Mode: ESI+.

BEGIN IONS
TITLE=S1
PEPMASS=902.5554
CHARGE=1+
85.1012 12 C6H13+
89.0598 75 C4H9O2+
107.0697 4 C4H11O3+
133.0859 30
177.1123 8 C8H17O4+
195.1226 28 C8H19O5+
363.3104 100 C20H43O5+
380.3383 4
END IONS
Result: Tentatively CCCCCCCCCCCCOCCOCCOCCOCCOS(=O)(=O)O or a related isomer (C20H42O8S, [2M+NH4]+). Another ion of the same compound would help confirm this. RT 4.9 min.

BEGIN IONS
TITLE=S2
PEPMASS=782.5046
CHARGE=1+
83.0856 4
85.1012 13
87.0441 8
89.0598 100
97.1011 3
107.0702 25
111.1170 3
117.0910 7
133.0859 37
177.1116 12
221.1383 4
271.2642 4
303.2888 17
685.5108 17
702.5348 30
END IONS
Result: By mass alone: 117.0910 C6H13O2+, 107.0702 C4H11O3+, 89.0598 C4H9O2+, 87.0441 C4H7O2+, 85.1012 C6H13+. No confident formula. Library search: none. RT 5.6 min.

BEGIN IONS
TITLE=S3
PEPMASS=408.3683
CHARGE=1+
85.1013 18 C6H13+
89.0598 100
107.0702 4
133.0859 30
151.0964 4 C6H15O4+
177.1121 5
195.1227 19 C8H19O5+
391.3417 24 C22H47O5+
END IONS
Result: Tentatively 2-[2-[2-(2-tetradecoxyethoxy)ethoxy]ethoxy]ethanol, CCCCCCCCCCCCCCOCCOCCOCCOCCO or a related isomer (C22H46O5, [M+NH4]+). RT 5.7 min.
Structure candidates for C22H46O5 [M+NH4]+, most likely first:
  2-[2-[2-(2-tetradecoxyethoxy)ethoxy]ethoxy]ethanol, CCCCCCCCCCCCCCOCCOCCOCCOCCO: 69%
  other: 31%

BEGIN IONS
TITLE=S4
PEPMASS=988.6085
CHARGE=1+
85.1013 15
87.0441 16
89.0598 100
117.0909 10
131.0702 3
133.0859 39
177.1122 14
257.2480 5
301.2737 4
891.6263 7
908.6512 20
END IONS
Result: Losses from the precursor: SO3 to 908.6512. By mass alone: 117.0909 C6H13O2+, 89.0598 C4H9O2+, 87.0441 C4H7O2+, 85.1013 C6H13+. No confident formula. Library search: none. RT 5.4 min.

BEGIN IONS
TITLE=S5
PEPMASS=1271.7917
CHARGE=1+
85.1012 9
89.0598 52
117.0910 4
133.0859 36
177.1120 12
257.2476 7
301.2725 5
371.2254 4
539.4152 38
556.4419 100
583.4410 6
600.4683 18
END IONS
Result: By mass alone: 89.0598 C4H9O2+, 85.1012 C6H13+. No confident formula. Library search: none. RT 5.2 min.

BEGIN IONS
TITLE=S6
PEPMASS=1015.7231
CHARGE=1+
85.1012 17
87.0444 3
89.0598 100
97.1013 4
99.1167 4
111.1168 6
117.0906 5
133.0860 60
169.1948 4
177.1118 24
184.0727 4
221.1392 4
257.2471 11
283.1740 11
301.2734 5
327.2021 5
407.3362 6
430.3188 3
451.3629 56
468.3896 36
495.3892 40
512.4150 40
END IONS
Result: By mass alone: 117.0906 C6H13O2+, 111.1168 C8H15+, 89.0598 C4H9O2+, 85.1012 C6H13+. No confident formula. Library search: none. RT 5.2 min.

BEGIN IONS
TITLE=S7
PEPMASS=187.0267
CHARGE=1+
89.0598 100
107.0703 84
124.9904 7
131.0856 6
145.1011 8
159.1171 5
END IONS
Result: Losses from the precursor: SO3 to 107.0703. Tentative formulas, best first: C4H11O6S+, score 0.77. If right, neutral C4H10O6S, [M+H]+. Under C4H11O6S+: assigned ions: 124.9904 C2H5O4S+, 107.0703 C4H11O3+, 89.0598 C4H9O2+. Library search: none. RT 4.8 min.

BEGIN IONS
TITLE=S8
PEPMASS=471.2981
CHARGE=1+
83.0856 3
85.1013 17 C6H13+
89.0597 100 C4H9O2+
97.1012 4 C7H13+
107.0702 6 C4H11O3+
133.0858 34
151.0965 5 C6H15O4+
177.1120 8 C8H17O4+
195.1226 25 C8H19O5+
391.3419 32 C22H47O5+
END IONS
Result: Tentatively CCCCCCCCCCCCCCOCCOCCOCCOCCOS(=O)(=O)O or a related isomer (C22H46O8S, [M+H]+). RT 5.8 min.
Structure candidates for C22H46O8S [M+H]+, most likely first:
  CCCCCCCCCCCCCCOCCOCCOCCOCCOS(=O)(=O)O: 53%
  other: 47%

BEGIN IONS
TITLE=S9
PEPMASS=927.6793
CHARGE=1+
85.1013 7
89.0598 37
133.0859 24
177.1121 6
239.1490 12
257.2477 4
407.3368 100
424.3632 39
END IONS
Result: By mass alone: 89.0598 C4H9O2+, 85.1013 C6H13+. No confident formula. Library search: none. RT 5.1 min.

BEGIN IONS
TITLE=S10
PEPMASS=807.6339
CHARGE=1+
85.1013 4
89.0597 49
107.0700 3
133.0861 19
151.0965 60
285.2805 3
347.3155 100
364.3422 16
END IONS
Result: By mass alone: 151.0965 C6H15O4+, 89.0597 C4H9O2+. No confident formula. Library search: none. RT 5.6 min.

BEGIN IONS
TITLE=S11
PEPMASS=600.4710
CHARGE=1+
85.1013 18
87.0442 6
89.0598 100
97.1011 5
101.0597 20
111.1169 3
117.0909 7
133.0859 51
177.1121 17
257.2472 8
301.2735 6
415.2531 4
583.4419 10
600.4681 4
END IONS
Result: By mass alone: 117.0909 C6H13O2+, 101.0597 C5H9O2+, 89.0598 C4H9O2+, 87.0442 C4H7O2+, 85.1013 C6H13+. No confident formula. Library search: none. RT 5.4 min.

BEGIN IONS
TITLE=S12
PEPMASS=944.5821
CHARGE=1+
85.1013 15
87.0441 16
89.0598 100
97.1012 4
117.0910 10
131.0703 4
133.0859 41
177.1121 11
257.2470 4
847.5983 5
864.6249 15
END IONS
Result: Losses from the precursor: SO3 to 864.6249. By mass alone: 117.0910 C6H13O2+, 89.0598 C4H9O2+, 87.0441 C4H7O2+, 85.1013 C6H13+. No confident formula. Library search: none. RT 5.3 min.

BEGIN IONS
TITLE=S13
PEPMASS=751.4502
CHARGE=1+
85.1013 17 C6H13+
87.0442 10 C4H7O2+
89.0598 100 C4H9O2+
117.0909 9 C6H13O2+
133.0859 47
177.1121 14 C8H17O4+
257.2475 4 C16H33O2+
END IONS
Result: Tentatively CCCCCCCCCCCCOCCOCCOCCOCCOCCOCCOCCOCCOCCOCCOCCOS(=O)(=O)O or a related isomer (C34H70O15S, [M+H]+). RT 5.3 min.
Structure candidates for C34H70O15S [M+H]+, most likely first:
  CCCCCCCCCCCCOCCOCCOCCOCCOCCOCCOCCOCCOCCOCCOCCOS(=O)(=O)O: 38%
  other: 62%

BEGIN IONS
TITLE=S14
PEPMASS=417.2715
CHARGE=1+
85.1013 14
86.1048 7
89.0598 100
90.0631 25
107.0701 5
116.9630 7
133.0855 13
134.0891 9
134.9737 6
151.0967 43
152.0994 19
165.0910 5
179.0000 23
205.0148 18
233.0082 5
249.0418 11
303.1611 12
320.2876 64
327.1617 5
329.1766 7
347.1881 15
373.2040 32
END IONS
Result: The ion is C18H42NO7S+. The selected precursor is its M+1 isotope peak. RT 5.0 min.

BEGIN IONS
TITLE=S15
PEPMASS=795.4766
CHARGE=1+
85.1013 16 C6H13+
87.0441 13 C4H7O2+
89.0598 100 C4H9O2+
97.1011 4 C7H13+
117.0910 10 C6H13O2+
133.0859 42
177.1121 13 C8H17O4+
257.2473 4 C16H33O2+
END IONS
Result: Best ion formula, uncertain: C36H75O16S+. RT 5.3 min.

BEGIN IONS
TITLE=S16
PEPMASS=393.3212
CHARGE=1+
81.0702 10 C6H9+
85.1013 23 C6H13+
89.0598 100
93.0697 12 C7H9+
95.0857 14 C7H11+
99.0442 10 C5H7O2+
107.0855 15 C8H11+
119.0861 10 C9H11+
121.1011 12 C9H13+
123.0806 10 C8H11O+
125.0962 19 C8H13O+
133.0858 28
135.0800 10 C9H11O+
149.0960 14 C10H13O+
163.1118 12 C11H15O+
205.1218 10
241.1466 10
243.1632 37
261.1736 44
287.1892 45
313.2039 12
331.2155 48
END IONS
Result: Best ion formula, uncertain: C21H45O6+. The call may need more than this one scan. RT 4.7 min.
Structure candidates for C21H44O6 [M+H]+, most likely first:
  2-[2-[2-[2-(2-undecoxyethoxy)ethoxy]ethoxy]ethoxy]ethanol, CCCCCCCCCCCOCCOCCOCCOCCOCCO: 25%
  other: 75%

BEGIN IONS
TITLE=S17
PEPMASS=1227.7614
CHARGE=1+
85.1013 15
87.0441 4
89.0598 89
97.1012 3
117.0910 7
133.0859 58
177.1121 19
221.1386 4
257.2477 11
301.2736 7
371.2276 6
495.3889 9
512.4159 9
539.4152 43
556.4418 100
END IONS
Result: By mass alone: 117.0910 C6H13O2+, 89.0598 C4H9O2+, 85.1013 C6H13+. No confident formula. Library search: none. RT 5.2 min.

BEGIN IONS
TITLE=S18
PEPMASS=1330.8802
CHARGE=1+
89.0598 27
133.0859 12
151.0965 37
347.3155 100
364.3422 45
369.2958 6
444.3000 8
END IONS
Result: By mass alone: 151.0965 C6H15O4+, 89.0598 C4H9O2+. No confident formula. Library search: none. RT 5.7 min.

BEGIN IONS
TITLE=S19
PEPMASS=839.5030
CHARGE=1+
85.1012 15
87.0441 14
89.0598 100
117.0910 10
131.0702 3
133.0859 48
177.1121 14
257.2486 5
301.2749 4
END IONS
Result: By mass alone: 117.0910 C6H13O2+, 89.0598 C4H9O2+, 87.0441 C4H7O2+, 85.1012 C6H13+. No confident formula. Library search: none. RT 5.3 min.

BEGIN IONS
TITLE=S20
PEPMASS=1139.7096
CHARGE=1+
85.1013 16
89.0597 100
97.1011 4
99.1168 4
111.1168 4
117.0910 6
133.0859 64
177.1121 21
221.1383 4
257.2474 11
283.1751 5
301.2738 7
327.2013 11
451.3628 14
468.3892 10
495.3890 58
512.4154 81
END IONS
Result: By mass alone: 117.0910 C6H13O2+, 89.0597 C4H9O2+, 85.1013 C6H13+. No confident formula. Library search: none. RT 5.2 min.

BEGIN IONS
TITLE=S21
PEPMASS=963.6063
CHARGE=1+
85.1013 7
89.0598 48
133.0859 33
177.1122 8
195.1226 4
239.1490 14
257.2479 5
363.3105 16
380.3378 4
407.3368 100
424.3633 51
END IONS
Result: By mass alone: 89.0598 C4H9O2+, 85.1013 C6H13+. No confident formula. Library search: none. RT 5.0 min.

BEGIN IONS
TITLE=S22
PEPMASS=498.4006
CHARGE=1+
85.1013 24 C6H13+
87.0442 4 C4H7O2+
89.0598 100 C4H9O2+
97.1013 4 C7H13+
99.1168 4
117.0909 5 C6H13O2+
133.0859 48
177.1121 14 C8H17O4+
243.2326 6 C15H31O2+
287.2589 5
327.2005 7 C14H31O8+
481.3736 15 C25H53O8+
END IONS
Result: Tentatively CCCCCCCCCCCOCCOCCOCCOCCOCCOCCOCCO or a related isomer (C25H52O8, [M+NH4]+). RT 4.7 min.
Structure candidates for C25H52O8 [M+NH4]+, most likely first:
  CCCCCCCCCCCOCCOCCOCCOCCOCCOCCOCCO: 56%
  other: 44%

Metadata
Study organism: Homo sapiens
Instrument: Q Exactive
Preparation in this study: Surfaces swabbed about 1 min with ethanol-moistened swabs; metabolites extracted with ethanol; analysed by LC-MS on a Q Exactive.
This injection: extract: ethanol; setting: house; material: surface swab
Dataset: Homechem LCMS data
Accession: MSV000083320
